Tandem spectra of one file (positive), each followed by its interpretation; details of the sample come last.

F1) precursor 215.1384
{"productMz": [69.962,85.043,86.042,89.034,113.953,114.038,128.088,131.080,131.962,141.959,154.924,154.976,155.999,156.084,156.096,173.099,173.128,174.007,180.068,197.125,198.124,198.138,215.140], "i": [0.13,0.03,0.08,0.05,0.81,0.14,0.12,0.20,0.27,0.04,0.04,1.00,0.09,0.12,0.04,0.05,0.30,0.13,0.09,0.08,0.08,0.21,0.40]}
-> Best ion formula, uncertain: C10H19N2O3+. This ion alone may not settle the call. Some main peaks are unassigned, so the spectrum may be mixed. RT = 210 s

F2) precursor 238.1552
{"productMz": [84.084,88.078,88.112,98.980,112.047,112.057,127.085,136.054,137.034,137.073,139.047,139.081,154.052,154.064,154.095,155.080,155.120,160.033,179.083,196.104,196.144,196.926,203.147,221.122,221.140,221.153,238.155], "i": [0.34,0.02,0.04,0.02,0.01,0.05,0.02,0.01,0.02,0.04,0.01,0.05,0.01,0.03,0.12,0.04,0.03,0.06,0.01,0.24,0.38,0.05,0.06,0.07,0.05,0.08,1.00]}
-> Best ion formula, uncertain: C12H20N3O2+. This scan alone may not settle the call. RT = 210 s

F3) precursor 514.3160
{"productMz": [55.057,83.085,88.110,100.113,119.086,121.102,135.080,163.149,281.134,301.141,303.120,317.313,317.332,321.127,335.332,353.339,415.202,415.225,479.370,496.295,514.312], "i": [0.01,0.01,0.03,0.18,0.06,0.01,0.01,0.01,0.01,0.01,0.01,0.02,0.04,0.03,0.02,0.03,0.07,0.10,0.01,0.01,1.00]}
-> Fragments with one fitting formula: 163.149 C12H19+, 121.102 C9H13+, 119.086 C9H11+, 100.113 C6H14N+, 83.085 C6H11+. No confident formula. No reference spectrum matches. RT = 211 s

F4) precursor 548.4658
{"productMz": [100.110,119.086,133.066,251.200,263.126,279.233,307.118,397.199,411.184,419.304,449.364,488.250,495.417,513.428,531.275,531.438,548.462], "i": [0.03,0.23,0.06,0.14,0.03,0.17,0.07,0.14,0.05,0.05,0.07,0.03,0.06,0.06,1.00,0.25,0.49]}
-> Precursor loses NH3 to 531.438. Fragments with one fitting formula: 119.086 C9H11+. No confident formula. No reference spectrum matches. RT = 211 s

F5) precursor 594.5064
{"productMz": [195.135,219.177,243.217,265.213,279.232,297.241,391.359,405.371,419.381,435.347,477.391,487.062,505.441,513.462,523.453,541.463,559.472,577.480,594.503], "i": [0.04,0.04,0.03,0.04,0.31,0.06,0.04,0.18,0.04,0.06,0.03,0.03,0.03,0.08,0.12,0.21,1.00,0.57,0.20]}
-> Likely formula C36H64O5 ([M+NH4]+, ion C36H68NO5+). Confidence 0.85. RT = 211 s.
Peak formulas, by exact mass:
  594.503 precursor
  577.480 C36H65O5+ (NH3 lost)
  559.472 C36H63O4+ (H2O + NH3 lost)
  541.463 C36H61O3+ (2 H2O + NH3 lost)
  523.453 C36H59O2+ (H9NO3 lost)
  435.347 C27H47O4+ (C9H21NO lost)
  405.371 C27H49O2+ (C9H19NO3 lost)
  391.359 C26H47O2+
  297.241 C18H33O3+
  279.232 C18H31O2+

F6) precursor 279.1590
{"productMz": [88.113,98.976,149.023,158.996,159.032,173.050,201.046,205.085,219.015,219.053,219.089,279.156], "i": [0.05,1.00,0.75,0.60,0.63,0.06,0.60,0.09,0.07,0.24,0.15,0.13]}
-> Likely calcium adduct ion: CaC10H27N2O4+. Confidence 0.73. RT = 213 s

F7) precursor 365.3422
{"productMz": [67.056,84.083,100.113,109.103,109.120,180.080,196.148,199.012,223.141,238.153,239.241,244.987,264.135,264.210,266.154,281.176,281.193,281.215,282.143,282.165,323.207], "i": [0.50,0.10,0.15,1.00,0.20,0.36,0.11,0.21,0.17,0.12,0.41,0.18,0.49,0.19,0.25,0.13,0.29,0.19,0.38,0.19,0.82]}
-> Best ion formula, uncertain: C24H45O2+. This scan alone may not settle the call. RT = 215 s

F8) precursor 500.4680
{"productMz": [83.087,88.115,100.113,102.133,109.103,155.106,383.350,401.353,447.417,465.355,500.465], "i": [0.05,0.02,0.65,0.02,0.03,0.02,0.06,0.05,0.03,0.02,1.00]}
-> Formula candidates: C30H62NO4+ (47% of fragment height). Assuming C30H62NO4+: main product ions: 447.417 C30H55O2+, 383.350 C24H47O3+, 100.113 C6H14N+. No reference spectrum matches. RT = 217 s

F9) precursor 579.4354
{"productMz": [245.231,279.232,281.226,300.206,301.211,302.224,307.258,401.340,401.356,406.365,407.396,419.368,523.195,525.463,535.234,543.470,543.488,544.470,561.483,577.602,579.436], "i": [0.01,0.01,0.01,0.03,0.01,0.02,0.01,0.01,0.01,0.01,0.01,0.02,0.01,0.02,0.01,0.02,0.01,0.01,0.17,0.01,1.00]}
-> Best ion formula, uncertain: C36H60NaO4+. This ion alone may not settle the call. RT = 218 s

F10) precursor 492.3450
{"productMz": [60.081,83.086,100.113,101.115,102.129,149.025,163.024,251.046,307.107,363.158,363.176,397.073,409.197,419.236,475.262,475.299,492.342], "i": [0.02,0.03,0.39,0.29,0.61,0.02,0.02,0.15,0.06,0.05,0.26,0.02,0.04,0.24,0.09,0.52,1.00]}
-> Fragments with one fitting formula: 100.113 C6H14N+, 83.086 C6H11+. No confident formula. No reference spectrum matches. RT = 221 s

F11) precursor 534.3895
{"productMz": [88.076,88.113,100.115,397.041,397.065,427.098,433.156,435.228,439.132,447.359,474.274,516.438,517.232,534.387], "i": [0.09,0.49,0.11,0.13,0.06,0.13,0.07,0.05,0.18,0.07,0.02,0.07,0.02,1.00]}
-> Fragments with one fitting formula: 88.113 C5H14N+, 88.076 C4H10NO+. No confident formula. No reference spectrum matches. RT = 221 s

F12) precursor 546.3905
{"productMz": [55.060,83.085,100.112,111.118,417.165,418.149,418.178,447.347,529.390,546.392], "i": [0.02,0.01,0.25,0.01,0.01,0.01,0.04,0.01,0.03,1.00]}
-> Fragments with one fitting formula: 100.112 C6H14N+, 83.085 C6H11+. Formula candidates: C29H57NO6P+ (58% of fragment height). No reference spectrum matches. RT = 221 s

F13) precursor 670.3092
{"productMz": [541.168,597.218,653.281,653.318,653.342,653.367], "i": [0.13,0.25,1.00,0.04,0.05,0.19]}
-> Precursor loses NH3 to 653.281. Formula candidates: C36H45N3NaO8+ (69% of fragment height); C36H43F3N3O6+ (69% of fragment height). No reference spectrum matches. RT = 222 s

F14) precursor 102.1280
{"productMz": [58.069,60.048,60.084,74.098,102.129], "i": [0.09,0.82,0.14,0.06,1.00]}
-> Best ion formula, uncertain: C6H16N+. RT = 228 s

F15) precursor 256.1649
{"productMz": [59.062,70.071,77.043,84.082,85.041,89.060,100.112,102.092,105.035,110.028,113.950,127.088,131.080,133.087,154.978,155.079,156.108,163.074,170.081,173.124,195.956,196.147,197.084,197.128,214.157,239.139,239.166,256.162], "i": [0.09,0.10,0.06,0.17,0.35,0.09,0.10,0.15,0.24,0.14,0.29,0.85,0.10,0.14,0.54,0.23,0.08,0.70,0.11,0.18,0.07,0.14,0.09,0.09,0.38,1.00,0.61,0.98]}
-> Precursor loses NH3 to 239.139. Fragments with one fitting formula: 133.087 C6H13O3+, 102.092 C5H12NO+, 100.112 C6H14N+, 89.060 C4H9O2+, 84.082 C5H10N+. Possible markers: 84.082 (lysine or pipecolate immonium). No confident formula. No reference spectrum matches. RT = 228 s

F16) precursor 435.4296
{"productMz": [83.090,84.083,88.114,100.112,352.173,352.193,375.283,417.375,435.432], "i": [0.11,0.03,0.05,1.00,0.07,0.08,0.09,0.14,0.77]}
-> Best ion formula, uncertain: C28H55N2O+. This scan alone may not settle the call. Confidence 0.70. RT = 228 s.
Peak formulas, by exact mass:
  435.432 precursor
  100.112 C6H14N+

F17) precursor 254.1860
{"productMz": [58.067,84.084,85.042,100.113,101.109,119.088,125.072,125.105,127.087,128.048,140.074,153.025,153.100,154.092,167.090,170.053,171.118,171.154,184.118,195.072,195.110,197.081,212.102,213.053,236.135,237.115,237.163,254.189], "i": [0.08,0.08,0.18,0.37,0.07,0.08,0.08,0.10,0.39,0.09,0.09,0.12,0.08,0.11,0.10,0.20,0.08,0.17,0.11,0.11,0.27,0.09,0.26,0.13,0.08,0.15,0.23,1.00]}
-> Fragments with one fitting formula: 127.087 C6H11N2O+, 100.113 C6H14N+. No confident formula. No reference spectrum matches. RT = 231 s

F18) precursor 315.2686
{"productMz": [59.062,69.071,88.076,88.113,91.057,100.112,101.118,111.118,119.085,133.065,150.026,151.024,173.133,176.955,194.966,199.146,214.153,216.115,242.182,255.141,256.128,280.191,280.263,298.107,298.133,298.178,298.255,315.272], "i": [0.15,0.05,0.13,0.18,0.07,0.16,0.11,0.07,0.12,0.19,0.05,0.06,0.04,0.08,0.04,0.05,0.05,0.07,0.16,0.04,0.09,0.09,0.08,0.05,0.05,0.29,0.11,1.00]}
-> Fragments with one fitting formula: 173.133 C13H17+, 119.085 C9H11+, 111.118 C8H15+, 100.112 C6H14N+, 88.113 C5H14N+, 88.076 C4H10NO+. No confident formula. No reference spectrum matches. RT = 231 s

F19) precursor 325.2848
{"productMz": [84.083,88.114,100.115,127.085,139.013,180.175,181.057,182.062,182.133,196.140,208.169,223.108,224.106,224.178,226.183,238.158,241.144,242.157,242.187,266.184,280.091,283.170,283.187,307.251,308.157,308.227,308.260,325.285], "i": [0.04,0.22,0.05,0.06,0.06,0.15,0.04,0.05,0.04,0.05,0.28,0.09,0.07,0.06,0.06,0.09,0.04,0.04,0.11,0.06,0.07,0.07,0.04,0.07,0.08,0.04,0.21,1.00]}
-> Composition C19H37N2O2+; not identified further. RT = 231 s

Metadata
Sample origin: Homo sapiens
Study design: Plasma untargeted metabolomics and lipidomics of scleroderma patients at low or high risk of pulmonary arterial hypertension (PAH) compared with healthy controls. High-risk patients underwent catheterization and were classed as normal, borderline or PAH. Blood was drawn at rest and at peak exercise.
Sample: material: plasma; method: reversed-phase LC-MS, positive mode, QTOF; treatment: rest; clinical group: scleroderma, high risk, borderline pulmonary pressures
Study: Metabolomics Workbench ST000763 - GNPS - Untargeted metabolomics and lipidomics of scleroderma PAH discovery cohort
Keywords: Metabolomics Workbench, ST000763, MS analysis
